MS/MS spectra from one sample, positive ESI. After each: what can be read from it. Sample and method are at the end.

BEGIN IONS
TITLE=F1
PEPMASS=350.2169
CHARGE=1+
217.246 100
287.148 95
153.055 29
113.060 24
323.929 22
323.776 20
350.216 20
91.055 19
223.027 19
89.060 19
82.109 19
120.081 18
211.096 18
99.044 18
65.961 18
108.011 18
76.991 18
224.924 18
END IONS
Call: By mass alone: 120.081 C8H10N+, 113.060 C6H9O2+, 99.044 C5H7O2+, 91.055 C7H7+, 89.060 C4H9O2+. Often a marker: 120.081 (phenylalanine immonium), 91.055 (benzyl or tropylium), 89.060 (polyethylene glycol unit); isomers are possible. No formula scored well. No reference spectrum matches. Elutes at 1.5 min. Energy setting: 35.

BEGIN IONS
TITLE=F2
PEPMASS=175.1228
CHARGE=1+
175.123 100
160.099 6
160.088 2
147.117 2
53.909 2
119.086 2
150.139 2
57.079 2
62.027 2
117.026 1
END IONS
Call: Likely formula C11H14N2 ([M+H]+, ion C11H15N2+). Elutes at 1.0 min. Energy setting: 35.

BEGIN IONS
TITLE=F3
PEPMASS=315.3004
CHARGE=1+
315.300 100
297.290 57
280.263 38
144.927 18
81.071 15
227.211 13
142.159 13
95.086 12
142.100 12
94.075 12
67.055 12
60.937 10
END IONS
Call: Neutral losses: H2O to 297.290. By mass alone: 142.159 C9H20N+, 95.086 C7H11+, 81.071 C6H9+, 67.055 C5H7+. No formula scored well. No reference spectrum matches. Elutes at 1.0 min. Energy setting: 35.

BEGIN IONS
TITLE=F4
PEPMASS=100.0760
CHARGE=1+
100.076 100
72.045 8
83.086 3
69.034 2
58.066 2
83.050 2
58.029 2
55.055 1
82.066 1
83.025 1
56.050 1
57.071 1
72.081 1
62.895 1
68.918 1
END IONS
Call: Likely formula C5H9NO ([M+H]+, ion C5H10NO+). Elutes at 1.3 min. Energy setting: 35.
Annotated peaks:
- 100.076 C5H10NO+ precursor
- 83.050 C5H7O+
- 82.066 C5H8N+
- 72.081 C4H10N+
- 72.045 C3H6NO+
- 69.034 C4H5O+
- 58.066 C3H8N+
- 58.029 C2H4NO+
- 57.071 C4H9+
- 56.050 C3H6N+
- 55.055 C4H7+
Ranked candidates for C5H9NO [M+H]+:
- Butyl isocyanate, CCCCN=C=O 0.17
- 4-ethylazetidin-2-one, CCC1CC(=O)N1 0.07
- other 0.76

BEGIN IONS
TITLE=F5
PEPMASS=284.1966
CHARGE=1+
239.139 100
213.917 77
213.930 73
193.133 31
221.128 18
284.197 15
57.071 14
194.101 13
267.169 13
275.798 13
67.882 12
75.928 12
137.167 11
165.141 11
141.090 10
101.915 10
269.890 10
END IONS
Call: Ion formula probably C14H26N3O3+. Elutes at 1.3 min. Energy setting: 35.

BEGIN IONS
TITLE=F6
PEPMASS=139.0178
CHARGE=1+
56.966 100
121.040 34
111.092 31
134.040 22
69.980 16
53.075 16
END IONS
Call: Probably not a sample metabolite as such: calcium adduct ion, CaC4H7N2O+. This scan alone may not settle the call. Elutes at 0.9 min. Energy setting: 35.

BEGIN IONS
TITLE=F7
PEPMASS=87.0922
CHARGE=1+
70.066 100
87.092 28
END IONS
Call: Likely formula C4H10N2 ([M+H]+, ion C4H11N2+). Elutes at 0.9 min. Energy setting: 35.
Annotated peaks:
- 87.092 C4H11N2+ precursor
- 70.066 C4H8N+
Ranked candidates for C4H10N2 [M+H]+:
- 2-methylprop-1-ene-1,1-diamine, CC(C)=C(N)N 0.11
- 1-imino-2-methylpropan-2-amine, CC(C)(N)C=N 0.04
- but-3-ene-1,1-diamine, C=CCC(N)N 0.04
- 2-(methylideneamino)propan-2-amine, C=NC(C)(C)N 0.04
- pyrrolidin-3-amine, NC1CCNC1 0.03
- other 0.74

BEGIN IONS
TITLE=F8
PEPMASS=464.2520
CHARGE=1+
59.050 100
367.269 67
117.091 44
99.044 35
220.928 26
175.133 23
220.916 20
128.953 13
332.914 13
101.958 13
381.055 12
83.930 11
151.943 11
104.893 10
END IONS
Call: By mass alone: 117.091 C6H13O2+, 99.044 C5H7O2+. No formula scored well. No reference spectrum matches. Elutes at 1.4 min. Energy setting: 35.

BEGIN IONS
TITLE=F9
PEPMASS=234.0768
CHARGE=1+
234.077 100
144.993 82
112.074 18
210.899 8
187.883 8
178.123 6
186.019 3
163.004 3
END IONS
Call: Tentatively C[N+](C)(CCO)CCCS(=O)(=O)[O-] (C7H17NO4S, [M+Na]+). Likely class: Organic sulfonic acids and derivatives. Elutes at 1.1 min. Energy setting: 35.
Annotated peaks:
- 234.077 C7H17NNaO4S+ precursor
- 144.993 C3H6NaO3S+
- 112.074 C4H11NNaO+
Ranked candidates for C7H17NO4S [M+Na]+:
- C[N+](C)(CCO)CCCS(=O)(=O)[O-] 0.54
- other 0.46

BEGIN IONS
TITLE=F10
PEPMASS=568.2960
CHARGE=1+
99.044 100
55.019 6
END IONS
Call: Likely formula C25H42O13 ([M+NH4]+, ion C25H46NO13+). Elutes at 1.3 min. Energy setting: 35.
Annotated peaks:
- 99.044 C5H7O2+
- 55.019 C3H3O+

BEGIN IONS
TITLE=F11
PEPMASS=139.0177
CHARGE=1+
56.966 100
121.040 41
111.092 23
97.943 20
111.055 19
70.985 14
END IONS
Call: No formula scored well. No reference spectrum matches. Elutes at 1.5 min. Energy setting: 35.

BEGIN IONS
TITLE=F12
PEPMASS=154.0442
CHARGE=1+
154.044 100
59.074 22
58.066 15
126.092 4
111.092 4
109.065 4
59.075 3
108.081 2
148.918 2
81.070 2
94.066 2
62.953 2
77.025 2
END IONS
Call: By mass alone: 109.065 C7H9O+, 94.066 C6H8N+, 81.070 C6H9+. No formula scored well. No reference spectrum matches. Elutes at 1.4 min. Energy setting: 35.

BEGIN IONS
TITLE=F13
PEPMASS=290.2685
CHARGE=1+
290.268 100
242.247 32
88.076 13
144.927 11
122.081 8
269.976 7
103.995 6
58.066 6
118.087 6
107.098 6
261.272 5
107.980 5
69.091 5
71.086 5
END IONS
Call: Ion formula probably C16H36NO3+. This scan alone may not settle the call. Elutes at 1.0 min. Energy setting: 35.

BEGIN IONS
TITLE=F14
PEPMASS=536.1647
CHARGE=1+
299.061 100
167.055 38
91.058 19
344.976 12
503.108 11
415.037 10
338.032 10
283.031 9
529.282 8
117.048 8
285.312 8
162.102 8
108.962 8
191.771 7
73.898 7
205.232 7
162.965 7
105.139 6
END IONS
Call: Likely siloxane background ion. Elutes at 1.0 min. Energy setting: 35.

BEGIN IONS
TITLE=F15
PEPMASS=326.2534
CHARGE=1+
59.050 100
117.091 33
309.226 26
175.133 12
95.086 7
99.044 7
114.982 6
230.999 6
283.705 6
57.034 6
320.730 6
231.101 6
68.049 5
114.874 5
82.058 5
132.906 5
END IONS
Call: Tentatively PPG (5), CC(O)COC(C)COC(C)COC(C)COC(C)CO (C15H32O6, [M+NH4]+). Elutes at 1.6 min. Energy setting: 35.
Annotated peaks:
- 175.133 C9H19O3+
- 117.091 C6H13O2+
- 99.044 C5H7O2+
- 95.086 C7H11+
- 59.050 C3H7O+
- 57.034 C3H5O+
Ranked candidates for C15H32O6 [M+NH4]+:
- PPG (5), CC(O)COC(C)COC(C)COC(C)COC(C)CO 0.69
- OCCCOCCCOCCCOCCCOCCCO 0.09
- CC(O)COCC(C)OC(C)COCC(C)OC(C)CO 0.03
- other 0.19

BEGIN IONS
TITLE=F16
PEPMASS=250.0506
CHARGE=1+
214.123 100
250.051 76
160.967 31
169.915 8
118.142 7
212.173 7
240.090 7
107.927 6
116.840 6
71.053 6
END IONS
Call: Ion formula probably C7H17KNO4S+. Another ion of the same compound would help confirm this. Elutes at 1.1 min. Energy setting: 35.

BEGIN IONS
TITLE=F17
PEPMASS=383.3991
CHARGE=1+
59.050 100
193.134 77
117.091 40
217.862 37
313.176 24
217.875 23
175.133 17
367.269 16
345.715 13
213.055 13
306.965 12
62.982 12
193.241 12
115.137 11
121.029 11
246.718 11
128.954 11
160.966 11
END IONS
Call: By mass alone: 117.091 C6H13O2+. No formula scored well. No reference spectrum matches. Elutes at 1.3 min. Energy setting: 35.

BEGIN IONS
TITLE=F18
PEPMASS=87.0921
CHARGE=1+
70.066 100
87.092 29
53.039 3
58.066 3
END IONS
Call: Likely formula C4H10N2 ([M+H]+, ion C4H11N2+). Elutes at 1.3 min. Energy setting: 35.
Annotated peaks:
- 87.092 C4H11N2+ precursor
- 70.066 C4H8N+
Ranked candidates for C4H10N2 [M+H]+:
- 2-methylprop-1-ene-1,1-diamine, CC(C)=C(N)N 0.11
- 1-imino-2-methylpropan-2-amine, CC(C)(N)C=N 0.04
- but-3-ene-1,1-diamine, C=CCC(N)N 0.04
- 2-(methylideneamino)propan-2-amine, C=NC(C)(C)N 0.04
- pyrrolidin-3-amine, NC1CCNC1 0.03
- other 0.74

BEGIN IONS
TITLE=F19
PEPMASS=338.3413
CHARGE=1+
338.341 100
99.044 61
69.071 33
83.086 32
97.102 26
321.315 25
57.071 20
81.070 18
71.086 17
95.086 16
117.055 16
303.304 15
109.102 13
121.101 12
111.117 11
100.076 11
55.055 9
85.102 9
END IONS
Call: The ion is C22H44NO+. Elutes at 1.5 min. Energy setting: 35.
Annotated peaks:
- 338.341 C22H44NO+ precursor
- 321.315 C22H41O+
- 121.101 C9H13+
- 111.117 C8H15+
- 109.102 C8H13+
- 100.076 C5H10NO+
- 97.102 C7H13+
- 95.086 C7H11+
- 85.102 C6H13+
- 83.086 C6H11+
- 81.070 C6H9+
- 71.086 C5H11+
- 69.071 C5H9+
- 57.071 C4H9+
- 55.055 C4H7+

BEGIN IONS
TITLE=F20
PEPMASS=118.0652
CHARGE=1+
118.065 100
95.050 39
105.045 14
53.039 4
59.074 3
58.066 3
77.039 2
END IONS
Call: Ion formula probably C8H8N+. Elutes at 1.2 min. Energy setting: 35.

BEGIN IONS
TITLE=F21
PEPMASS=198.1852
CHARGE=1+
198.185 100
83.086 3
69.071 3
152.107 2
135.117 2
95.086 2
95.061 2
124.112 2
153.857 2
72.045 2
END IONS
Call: Likely formula C12H23NO ([M+H]+, ion C12H24NO+). Elutes at 1.1 min. Energy setting: 35.
Annotated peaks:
- 198.185 C12H24NO+ precursor
- 135.117 C10H15+
- 124.112 C8H14N+
- 95.086 C7H11+
- 83.086 C6H11+
- 72.045 C3H6NO+
- 69.071 C5H9+
Ranked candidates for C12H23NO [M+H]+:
- Azacyclotridecan-2-one, O=C1CCCCCCCCCCCN1 0.17
- other 0.83

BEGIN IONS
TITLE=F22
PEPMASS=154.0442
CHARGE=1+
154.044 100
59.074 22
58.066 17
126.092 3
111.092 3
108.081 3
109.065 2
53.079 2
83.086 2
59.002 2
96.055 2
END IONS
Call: By mass alone: 109.065 C7H9O+. No formula scored well. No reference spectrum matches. Elutes at 1.0 min. Energy setting: 35.

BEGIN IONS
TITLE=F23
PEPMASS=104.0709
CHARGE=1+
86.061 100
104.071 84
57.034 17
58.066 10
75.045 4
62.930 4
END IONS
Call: Likely 3-aminoisobutanoic acid, CC(CN)C(=O)O (C4H9NO2, [M+H]+). Elutes at 1.3 min. Energy setting: 35.
Annotated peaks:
- 104.071 C4H10NO2+ precursor
- 86.061 C4H8NO+
- 75.045 C3H7O2+
- 58.066 C3H8N+
- 57.034 C3H5O+
Ranked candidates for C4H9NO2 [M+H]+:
- 3-aminoisobutanoic acid, CC(CN)C(=O)O 0.80
- other 0.20

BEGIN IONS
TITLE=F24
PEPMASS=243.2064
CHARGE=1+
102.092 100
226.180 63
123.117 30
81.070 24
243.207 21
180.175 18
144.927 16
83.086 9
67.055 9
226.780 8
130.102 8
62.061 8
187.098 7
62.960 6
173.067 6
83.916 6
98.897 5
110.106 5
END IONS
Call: Ion formula probably C13H27N2O2+. Elutes at 1.2 min. Energy setting: 35.
Annotated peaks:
- 243.207 C13H27N2O2+ precursor
- 180.175 C12H22N+
- 123.117 C9H15+
- 102.092 C5H12NO+
- 83.086 C6H11+
- 81.070 C6H9+
- 67.055 C5H7+
- 62.061 C2H8NO+

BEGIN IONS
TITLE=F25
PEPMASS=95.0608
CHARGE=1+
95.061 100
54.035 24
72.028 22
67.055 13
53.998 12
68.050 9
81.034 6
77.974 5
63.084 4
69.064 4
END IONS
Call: Neutral losses: HCN to 68.050. No formula scored well. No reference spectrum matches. Elutes at 0.9 min. Energy setting: 35.

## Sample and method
Acquired on: Q Exactive
Latitude and longitude as deposited: 48.15 N, 123.01 W
Material: marine particulate matter on filter
Setting: Puget Sound seawater, 8 m depth, summer
Treatment: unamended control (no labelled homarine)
Time: 0 hours
Method: HILIC positive mode DDA
Title: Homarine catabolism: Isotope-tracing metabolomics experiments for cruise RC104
